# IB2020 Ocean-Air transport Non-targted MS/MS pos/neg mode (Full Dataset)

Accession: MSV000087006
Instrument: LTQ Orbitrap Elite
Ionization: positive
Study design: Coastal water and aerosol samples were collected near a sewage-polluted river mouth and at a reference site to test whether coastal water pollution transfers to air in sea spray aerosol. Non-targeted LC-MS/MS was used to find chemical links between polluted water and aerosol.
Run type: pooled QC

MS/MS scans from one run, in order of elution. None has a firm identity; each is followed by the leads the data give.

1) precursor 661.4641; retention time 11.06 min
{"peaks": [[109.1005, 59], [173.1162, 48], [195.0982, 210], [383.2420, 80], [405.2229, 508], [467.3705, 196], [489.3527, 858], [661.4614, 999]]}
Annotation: Peaks explained: 405.2229 C21H34NaO6+, 383.2420 C21H35O6+, 195.0982 C9H16NaO3+, 109.1005 C8H13+. Tentative composition C37H66NaO8+.

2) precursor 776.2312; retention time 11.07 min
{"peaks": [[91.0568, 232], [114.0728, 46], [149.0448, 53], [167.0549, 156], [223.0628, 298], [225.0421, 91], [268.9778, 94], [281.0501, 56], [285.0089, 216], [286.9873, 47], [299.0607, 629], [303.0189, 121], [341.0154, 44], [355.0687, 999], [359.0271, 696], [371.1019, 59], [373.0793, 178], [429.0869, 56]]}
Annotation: Likely siloxane background ion.

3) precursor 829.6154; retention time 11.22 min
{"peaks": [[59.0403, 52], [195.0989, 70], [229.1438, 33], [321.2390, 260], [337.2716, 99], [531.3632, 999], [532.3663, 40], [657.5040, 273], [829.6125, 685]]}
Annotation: Tentative composition C48H86NaO9+.

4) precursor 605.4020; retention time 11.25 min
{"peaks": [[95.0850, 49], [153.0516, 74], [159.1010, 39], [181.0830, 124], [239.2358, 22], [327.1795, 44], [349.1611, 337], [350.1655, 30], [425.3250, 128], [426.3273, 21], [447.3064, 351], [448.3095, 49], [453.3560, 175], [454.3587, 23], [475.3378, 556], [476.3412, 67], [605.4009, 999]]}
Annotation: Fragment formulas: 349.1611 C17H26NaO6+, 181.0830 C8H14NaO3+, 153.0516 C6H10NaO3+. Tentative composition C33H58NaO8+.

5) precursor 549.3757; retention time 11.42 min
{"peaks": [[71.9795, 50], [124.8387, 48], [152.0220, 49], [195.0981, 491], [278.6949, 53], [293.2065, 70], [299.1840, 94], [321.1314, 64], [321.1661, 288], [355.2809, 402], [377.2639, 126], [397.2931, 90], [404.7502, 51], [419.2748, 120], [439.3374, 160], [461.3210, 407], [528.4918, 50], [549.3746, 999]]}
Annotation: Candidate ion formulas, none certain: C30H54NaO7+ 0.19. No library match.

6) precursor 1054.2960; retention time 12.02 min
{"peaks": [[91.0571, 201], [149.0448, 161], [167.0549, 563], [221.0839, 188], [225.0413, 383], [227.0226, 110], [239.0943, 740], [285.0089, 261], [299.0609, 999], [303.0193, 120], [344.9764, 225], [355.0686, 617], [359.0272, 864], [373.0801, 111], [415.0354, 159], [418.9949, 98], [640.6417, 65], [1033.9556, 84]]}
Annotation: Likely siloxane background ion.

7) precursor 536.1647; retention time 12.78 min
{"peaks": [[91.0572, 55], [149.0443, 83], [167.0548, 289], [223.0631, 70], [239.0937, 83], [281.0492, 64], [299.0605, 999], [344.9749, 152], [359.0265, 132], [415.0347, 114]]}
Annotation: Likely siloxane background ion.
